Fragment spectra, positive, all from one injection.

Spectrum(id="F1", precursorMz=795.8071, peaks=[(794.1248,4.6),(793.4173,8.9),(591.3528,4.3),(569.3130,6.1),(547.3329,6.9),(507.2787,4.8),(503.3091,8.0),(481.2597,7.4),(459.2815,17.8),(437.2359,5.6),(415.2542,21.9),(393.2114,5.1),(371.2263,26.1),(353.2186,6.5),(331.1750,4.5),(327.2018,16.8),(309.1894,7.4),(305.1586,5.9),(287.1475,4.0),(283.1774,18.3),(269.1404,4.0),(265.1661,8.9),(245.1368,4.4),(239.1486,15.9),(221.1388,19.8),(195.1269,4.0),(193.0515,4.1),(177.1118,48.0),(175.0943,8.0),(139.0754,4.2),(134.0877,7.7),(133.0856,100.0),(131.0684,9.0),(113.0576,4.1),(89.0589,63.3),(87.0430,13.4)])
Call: Fragments with one fitting formula: 89.0589 C4H9O2+, 87.0430 C4H7O2+. Often a marker: 89.0589 (polyethylene glycol unit); isomers are possible. Formula: undetermined. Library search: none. Retention time: 236 s.

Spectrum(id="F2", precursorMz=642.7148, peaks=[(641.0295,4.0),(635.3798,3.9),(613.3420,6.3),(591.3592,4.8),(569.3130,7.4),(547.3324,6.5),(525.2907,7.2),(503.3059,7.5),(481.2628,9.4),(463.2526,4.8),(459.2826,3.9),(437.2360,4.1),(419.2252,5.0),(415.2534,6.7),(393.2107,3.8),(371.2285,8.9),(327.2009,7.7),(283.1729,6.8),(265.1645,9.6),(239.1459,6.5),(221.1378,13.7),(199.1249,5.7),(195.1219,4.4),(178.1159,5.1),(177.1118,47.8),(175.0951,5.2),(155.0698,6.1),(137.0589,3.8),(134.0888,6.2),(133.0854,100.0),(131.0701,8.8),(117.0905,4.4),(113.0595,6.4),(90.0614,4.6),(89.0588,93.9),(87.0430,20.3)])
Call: Fragments with one fitting formula: 89.0588 C4H9O2+, 87.0430 C4H7O2+. Often a marker: 89.0588 (polyethylene glycol unit); isomers are possible. Formula: undetermined. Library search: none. Retention time: 236 s.

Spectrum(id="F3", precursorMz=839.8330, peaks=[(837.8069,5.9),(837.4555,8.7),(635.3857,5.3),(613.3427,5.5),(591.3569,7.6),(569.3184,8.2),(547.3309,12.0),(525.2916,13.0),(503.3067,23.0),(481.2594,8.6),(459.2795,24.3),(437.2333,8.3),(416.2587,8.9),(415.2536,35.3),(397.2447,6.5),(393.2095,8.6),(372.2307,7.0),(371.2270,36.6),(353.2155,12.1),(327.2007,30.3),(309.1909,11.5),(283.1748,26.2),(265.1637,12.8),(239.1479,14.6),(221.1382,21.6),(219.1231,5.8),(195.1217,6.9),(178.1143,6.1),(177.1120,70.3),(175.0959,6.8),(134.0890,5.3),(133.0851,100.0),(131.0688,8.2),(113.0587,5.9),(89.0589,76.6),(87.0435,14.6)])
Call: Fragments with one fitting formula: 89.0589 C4H9O2+, 87.0435 C4H7O2+. Often a marker: 89.0589 (polyethylene glycol unit); isomers are possible. Formula: undetermined. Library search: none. Retention time: 237 s.

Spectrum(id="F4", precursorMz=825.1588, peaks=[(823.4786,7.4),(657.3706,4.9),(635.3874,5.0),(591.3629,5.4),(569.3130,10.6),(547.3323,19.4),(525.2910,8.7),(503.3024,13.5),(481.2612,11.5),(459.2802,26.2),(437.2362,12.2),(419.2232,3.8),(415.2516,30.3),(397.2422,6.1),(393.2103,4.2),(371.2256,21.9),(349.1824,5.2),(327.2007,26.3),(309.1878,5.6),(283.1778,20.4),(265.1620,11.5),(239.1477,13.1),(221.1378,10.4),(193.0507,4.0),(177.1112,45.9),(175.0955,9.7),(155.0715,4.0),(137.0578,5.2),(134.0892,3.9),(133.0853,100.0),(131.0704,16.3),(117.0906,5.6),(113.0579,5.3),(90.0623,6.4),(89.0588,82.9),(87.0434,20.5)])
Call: Fragments with one fitting formula: 131.0704 C6H11O3+, 89.0588 C4H9O2+, 87.0434 C4H7O2+. Often a marker: 89.0588 (polyethylene glycol unit); isomers are possible. Formula: undetermined. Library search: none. Retention time: 238 s.

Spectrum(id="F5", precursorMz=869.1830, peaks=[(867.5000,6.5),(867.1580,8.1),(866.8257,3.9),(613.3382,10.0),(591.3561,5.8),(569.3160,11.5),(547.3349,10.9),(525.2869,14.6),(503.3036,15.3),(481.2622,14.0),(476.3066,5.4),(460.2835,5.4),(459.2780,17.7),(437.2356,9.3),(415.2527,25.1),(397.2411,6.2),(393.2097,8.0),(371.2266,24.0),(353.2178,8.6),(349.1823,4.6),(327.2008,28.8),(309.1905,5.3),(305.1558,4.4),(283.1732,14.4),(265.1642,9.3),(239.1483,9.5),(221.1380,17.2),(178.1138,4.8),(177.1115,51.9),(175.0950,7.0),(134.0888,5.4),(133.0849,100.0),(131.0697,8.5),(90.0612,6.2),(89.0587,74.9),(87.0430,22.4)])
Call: Fragments with one fitting formula: 89.0587 C4H9O2+, 87.0430 C4H7O2+. Often a marker: 89.0587 (polyethylene glycol unit); isomers are possible. Formula: undetermined. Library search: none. Retention time: 238 s.

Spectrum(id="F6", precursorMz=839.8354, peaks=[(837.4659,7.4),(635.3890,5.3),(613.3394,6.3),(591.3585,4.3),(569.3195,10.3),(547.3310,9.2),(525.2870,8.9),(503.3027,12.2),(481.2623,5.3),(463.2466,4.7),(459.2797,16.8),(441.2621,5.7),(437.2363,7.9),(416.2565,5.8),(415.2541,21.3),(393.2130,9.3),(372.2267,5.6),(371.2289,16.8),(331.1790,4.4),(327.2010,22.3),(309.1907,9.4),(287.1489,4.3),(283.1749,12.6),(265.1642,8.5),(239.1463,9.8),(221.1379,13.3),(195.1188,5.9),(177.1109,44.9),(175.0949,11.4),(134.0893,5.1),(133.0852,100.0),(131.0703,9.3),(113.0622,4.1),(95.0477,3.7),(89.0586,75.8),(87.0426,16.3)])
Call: Fragments with one fitting formula: 131.0703 C6H11O3+, 89.0586 C4H9O2+. Often a marker: 89.0586 (polyethylene glycol unit); isomers are possible. Formula: undetermined. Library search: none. Retention time: 238 s.

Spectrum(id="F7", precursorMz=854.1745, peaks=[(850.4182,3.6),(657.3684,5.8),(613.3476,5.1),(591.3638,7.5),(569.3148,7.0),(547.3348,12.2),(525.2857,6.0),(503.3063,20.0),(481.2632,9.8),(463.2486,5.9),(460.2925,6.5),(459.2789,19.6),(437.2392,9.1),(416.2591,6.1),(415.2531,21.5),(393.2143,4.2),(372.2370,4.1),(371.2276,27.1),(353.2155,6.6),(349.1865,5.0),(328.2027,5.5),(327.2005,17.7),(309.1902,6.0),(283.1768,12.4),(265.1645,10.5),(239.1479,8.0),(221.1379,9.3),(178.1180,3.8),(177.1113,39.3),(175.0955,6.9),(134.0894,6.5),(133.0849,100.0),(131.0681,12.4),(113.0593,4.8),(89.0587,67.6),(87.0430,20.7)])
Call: Fragments with one fitting formula: 89.0587 C4H9O2+, 87.0430 C4H7O2+. Often a marker: 89.0587 (polyethylene glycol unit); isomers are possible. Formula: undetermined. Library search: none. Retention time: 239 s.

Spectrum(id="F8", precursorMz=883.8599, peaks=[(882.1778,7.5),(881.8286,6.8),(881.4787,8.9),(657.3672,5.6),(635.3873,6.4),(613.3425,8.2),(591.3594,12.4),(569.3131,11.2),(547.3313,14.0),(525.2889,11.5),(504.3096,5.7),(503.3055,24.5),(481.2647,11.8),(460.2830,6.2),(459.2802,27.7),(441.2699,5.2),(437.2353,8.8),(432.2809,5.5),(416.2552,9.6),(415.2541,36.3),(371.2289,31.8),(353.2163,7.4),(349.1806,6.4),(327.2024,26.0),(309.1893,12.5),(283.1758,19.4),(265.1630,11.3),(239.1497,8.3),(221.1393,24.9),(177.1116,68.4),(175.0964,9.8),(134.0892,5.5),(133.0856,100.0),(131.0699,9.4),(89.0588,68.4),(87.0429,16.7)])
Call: Fragments with one fitting formula: 89.0588 C4H9O2+, 87.0429 C4H7O2+. Often a marker: 89.0588 (polyethylene glycol unit); isomers are possible. Formula: undetermined. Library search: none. Retention time: 240 s.

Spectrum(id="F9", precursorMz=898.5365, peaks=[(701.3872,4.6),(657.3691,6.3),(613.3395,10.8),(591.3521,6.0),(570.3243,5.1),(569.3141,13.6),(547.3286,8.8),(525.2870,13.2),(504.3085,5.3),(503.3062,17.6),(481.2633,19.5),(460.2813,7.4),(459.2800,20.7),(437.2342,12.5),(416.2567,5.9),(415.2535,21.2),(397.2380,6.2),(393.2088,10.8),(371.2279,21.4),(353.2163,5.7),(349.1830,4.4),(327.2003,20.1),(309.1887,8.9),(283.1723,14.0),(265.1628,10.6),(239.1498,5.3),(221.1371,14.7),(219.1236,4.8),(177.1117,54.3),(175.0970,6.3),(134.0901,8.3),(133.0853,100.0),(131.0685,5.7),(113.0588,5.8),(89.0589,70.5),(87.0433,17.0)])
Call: Fragments with one fitting formula: 89.0589 C4H9O2+, 87.0433 C4H7O2+. Often a marker: 89.0589 (polyethylene glycol unit); isomers are possible. Formula: undetermined. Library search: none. Retention time: 240 s.

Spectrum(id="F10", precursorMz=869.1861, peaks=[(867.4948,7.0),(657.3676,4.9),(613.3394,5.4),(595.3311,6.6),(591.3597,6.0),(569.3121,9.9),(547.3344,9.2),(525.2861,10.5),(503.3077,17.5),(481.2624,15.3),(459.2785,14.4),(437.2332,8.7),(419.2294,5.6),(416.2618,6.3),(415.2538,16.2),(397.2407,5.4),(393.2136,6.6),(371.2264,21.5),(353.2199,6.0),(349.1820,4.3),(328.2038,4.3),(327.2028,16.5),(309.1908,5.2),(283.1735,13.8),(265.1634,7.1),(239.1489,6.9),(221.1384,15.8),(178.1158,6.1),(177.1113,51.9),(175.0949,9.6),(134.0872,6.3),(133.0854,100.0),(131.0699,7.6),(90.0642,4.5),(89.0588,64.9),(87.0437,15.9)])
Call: Fragments with one fitting formula: 89.0588 C4H9O2+, 87.0437 C4H7O2+. Often a marker: 89.0588 (polyethylene glycol unit); isomers are possible. Formula: undetermined. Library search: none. Retention time: 240 s.

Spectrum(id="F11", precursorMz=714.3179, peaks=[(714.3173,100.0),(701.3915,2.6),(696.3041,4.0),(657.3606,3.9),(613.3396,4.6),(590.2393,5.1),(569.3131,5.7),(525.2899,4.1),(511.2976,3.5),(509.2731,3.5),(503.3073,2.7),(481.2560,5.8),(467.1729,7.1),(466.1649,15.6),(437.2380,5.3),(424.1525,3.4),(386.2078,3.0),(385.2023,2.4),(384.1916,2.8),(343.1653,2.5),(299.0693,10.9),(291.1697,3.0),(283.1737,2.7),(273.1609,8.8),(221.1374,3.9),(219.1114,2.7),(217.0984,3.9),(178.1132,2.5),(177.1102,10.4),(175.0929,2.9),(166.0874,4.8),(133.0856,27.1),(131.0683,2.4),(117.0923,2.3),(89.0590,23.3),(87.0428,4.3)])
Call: Mass differences fit H2O to 696.3041. Fragments with one fitting formula: 89.0590 C4H9O2+, 87.0428 C4H7O2+. Often a marker: 89.0590 (polyethylene glycol unit); isomers are possible. Formula: undetermined. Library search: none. Retention time: 241 s.

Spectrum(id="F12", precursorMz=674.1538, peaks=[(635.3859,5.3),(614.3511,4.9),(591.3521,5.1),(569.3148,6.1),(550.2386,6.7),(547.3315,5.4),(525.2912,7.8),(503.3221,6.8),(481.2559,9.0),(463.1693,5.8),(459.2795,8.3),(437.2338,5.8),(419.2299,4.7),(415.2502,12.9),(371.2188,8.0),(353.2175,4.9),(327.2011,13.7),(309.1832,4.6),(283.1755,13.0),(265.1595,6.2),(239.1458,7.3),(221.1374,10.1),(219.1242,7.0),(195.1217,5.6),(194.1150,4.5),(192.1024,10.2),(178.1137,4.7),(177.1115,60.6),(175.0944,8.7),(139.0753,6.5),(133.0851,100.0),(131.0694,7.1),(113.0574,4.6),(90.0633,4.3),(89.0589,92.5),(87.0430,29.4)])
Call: Fragments with one fitting formula: 89.0589 C4H9O2+, 87.0430 C4H7O2+. Often a marker: 89.0589 (polyethylene glycol unit); isomers are possible. Formula: undetermined. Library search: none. Retention time: 241 s.

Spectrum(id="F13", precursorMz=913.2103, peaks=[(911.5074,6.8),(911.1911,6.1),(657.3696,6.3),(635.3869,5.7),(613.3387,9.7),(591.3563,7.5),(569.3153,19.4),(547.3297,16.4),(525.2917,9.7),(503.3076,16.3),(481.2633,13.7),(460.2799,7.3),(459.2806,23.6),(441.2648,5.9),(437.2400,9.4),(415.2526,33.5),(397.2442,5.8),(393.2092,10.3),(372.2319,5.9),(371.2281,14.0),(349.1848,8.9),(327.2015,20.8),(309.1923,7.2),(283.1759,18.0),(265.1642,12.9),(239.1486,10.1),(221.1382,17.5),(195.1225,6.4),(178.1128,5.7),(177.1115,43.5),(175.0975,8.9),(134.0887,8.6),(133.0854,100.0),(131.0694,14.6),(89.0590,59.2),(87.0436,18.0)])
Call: Fragments with one fitting formula: 89.0590 C4H9O2+, 87.0436 C4H7O2+. Often a marker: 89.0590 (polyethylene glycol unit); isomers are possible. Formula: undetermined. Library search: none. Retention time: 242 s.

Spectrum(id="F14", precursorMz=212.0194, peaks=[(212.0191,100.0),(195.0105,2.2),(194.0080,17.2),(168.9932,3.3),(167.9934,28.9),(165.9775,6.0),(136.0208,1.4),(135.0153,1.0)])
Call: [M+H]+ of C9H9NOS2, probably 2-(1,3-benzothiazol-2-ylsulfanyl)ethanol, OCCSc1nc2ccccc2s1. Likely class: Benzothiazoles. Confidence 0.79. Retention time: 242 s.
Ranked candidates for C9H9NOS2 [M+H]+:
  2-(1,3-benzothiazol-2-ylsulfanyl)ethanol, OCCSc1nc2ccccc2s1: 0.79
  other: 0.21
Peak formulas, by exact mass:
  212.0191 C9H10NOS2+ precursor
  194.0080 C9H8NS2+ (H2O lost)
  167.9934 C7H6NS2+ (C2H4O lost)
  165.9775 C7H4NS2+ (C2H6O lost)
  136.0208 C7H6NS+ (*c1nc2ccccc2s1)

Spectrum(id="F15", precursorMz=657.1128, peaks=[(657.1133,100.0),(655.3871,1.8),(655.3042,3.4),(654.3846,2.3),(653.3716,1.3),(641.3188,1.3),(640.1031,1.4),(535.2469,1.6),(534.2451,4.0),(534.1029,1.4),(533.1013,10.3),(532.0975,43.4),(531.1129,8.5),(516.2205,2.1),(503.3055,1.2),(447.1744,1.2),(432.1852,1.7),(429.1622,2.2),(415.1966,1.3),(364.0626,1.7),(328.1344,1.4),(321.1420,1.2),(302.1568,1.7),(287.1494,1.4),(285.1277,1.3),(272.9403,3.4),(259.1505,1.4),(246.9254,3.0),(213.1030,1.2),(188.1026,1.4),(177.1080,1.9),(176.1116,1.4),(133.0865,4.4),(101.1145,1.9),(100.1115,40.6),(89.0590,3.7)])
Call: Fragments with one fitting formula: 133.0865 C6H13O3+, 100.1115 C6H14N+, 89.0590 C4H9O2+. Formula: undetermined. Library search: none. Retention time: 244 s.

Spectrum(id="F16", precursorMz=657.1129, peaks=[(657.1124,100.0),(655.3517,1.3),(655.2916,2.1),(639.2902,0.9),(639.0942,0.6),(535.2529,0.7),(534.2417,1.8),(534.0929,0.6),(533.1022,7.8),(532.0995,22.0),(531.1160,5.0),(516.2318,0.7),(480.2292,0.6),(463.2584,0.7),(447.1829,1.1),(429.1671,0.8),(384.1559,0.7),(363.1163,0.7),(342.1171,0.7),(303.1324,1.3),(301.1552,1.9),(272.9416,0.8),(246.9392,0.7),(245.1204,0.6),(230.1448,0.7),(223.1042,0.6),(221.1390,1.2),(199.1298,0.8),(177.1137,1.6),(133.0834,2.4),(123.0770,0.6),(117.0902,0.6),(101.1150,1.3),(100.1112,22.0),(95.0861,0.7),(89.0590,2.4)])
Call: Fragments with one fitting formula: 100.1112 C6H14N+, 89.0590 C4H9O2+. Formula: undetermined. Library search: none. Retention time: 245 s.

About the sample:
Source: Homo sapiens
Mass spectrometer: maXis impact HD
Material: stool (fecal swab)
Method: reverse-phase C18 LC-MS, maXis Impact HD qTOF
Extract: 90% ethanol-water
Title: American Gut Phase 1 - Metabolomics
Accession: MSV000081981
